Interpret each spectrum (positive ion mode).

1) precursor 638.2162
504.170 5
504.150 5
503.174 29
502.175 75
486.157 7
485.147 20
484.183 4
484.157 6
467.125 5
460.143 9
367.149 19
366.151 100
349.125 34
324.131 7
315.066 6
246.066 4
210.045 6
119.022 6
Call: Ranked ion formulas (unconfirmed): C40H32NO7+ 0.15. It comes off at 1.1 min.

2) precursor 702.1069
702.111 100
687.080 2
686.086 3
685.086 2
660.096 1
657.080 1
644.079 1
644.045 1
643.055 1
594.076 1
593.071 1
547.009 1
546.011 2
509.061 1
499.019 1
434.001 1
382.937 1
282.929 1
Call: Precursor loses NH3 to 685.086, C2H2O to 660.096. It comes off at 1.2 min.

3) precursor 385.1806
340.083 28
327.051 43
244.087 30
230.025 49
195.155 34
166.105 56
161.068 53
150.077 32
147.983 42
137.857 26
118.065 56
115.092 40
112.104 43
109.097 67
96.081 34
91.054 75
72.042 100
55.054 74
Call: Low-mass fragments fit 118.065 C8H8N+, 96.081 C6H10N+, 91.054 C7H7+, 55.054 C4H7+. It comes off at 1.5 min.

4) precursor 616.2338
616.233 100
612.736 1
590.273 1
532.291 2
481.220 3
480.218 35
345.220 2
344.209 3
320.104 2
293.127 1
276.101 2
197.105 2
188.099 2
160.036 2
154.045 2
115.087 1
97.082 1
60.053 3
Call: Tentative composition C27H34N7O10+. Estimated probability 0.58. It comes off at 1.6 min.
Possible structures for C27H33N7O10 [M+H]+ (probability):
- 31% Heterobactin A, NC(=NCCCC(NC(=O)c1cccc(O)c1O)C(=O)NCC(=O)NC1CCCN(O)C1=O)NC(=O)c1cccc(O)c1O
- 69% other

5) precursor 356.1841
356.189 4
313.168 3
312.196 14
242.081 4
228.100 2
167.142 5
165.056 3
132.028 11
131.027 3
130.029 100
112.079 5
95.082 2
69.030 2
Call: Tentative composition C21H26NO4+. Estimated probability 0.61. It comes off at 2.0 min.
Peaks:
- 132.028 = C4H6NO4+
- 167.142 = C11H19O+
- 242.081 = C14H12NO3+
- 312.196 = C20H26NO2+ loss of CO2

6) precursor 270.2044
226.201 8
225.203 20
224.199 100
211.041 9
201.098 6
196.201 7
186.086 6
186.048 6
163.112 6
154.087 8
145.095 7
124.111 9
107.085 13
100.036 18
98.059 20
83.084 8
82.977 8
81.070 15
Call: Likely formula C15H27NO3 ([M+H]+, ion C15H28NO3+). Estimated probability 0.80. It comes off at 2.0 min.
Peaks:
- 81.070 = C6H9+
- 83.084 = C6H11+
- 98.059 = C5H8NO+
- 107.085 = C8H11+
- 124.111 = C8H14N+
- 154.087 = C8H12NO2+
- 224.199 = C14H26NO+ loss of CH2O2

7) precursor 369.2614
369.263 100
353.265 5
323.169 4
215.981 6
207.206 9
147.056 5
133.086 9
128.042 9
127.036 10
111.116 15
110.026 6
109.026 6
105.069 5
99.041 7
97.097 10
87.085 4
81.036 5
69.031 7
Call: Tentative composition C21H37O5+. It comes off at 2.1 min.

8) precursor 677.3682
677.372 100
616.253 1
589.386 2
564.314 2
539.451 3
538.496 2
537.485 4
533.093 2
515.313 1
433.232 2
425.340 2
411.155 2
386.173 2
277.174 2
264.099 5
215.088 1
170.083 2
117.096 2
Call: Precursor loses C6H10O5 to 515.313. It comes off at 2.2 min.

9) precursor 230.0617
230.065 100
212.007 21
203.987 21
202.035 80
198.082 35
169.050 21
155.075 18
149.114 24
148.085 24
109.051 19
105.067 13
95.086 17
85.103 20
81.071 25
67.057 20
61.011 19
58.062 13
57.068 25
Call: Low-mass fragments fit 95.086 C7H11+, 81.071 C6H9+. It comes off at 2.2 min.

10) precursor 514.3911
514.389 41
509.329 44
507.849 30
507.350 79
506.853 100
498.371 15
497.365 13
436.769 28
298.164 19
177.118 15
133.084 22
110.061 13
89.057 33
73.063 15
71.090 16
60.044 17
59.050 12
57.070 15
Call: Tentative composition C25H56NO9+. A better scan would help confirm this. Much of the strong signal is not assigned to this ion. It comes off at 2.3 min.

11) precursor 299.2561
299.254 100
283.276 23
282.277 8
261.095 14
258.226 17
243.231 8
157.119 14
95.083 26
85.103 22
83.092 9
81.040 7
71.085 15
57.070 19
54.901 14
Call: Ion formula C18H35O3+; adduct and structure open. A better scan would help confirm this. It comes off at 2.6 min.

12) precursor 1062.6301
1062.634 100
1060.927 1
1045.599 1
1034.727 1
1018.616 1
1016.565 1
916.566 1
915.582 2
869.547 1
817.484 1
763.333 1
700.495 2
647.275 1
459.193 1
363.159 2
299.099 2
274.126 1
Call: Precursor loses NH3 to 1045.599, C6H10O4 to 916.566. It comes off at 3.0 min.

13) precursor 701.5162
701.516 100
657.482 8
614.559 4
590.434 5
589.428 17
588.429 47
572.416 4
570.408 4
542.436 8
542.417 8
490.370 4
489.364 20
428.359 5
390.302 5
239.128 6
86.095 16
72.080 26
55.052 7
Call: Low-mass fragments fit 86.095 C5H12N+, 72.080 C4H10N+. It comes off at 3.1 min.

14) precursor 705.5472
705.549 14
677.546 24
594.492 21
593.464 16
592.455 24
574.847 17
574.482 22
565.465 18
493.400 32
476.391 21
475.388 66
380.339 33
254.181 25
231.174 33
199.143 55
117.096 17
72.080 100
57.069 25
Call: Low-mass fragments fit 72.080 C4H10N+, 57.069 C4H9+. It comes off at 3.1 min.

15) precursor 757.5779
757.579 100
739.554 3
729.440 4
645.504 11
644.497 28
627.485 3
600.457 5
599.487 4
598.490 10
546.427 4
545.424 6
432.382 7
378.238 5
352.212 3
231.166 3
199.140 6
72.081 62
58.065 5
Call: Low-mass fragments fit 72.081 C4H10N+, 58.065 C3H8N+. It comes off at 3.4 min.

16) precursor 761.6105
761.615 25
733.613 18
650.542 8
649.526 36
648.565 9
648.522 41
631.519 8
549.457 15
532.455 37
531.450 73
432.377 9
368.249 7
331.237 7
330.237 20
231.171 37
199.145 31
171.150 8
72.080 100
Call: Precursor loses CO to 733.613. Low-mass fragments fit 72.080 C4H10N+. It comes off at 3.4 min.

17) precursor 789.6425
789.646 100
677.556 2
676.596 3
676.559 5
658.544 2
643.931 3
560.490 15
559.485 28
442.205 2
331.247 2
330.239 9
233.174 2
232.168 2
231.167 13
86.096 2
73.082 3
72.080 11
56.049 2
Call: Low-mass fragments fit 86.096 C5H12N+, 72.080 C4H10N+, 56.049 C3H6N+. It comes off at 3.6 min.

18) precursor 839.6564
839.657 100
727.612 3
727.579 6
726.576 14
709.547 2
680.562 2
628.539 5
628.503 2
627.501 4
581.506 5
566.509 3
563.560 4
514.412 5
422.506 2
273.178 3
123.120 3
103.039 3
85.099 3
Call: Low-mass fragments fit 85.099 C6H13+. It comes off at 3.9 min.

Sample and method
Species: Antarctic bacteria
Mass spectrometer: Agilent QTOF
Sample: medium: YEME; treatment: untreated control
Data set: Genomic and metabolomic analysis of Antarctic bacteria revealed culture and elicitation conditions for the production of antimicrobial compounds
Tags: Metabolome, Antarctic, Bacteria
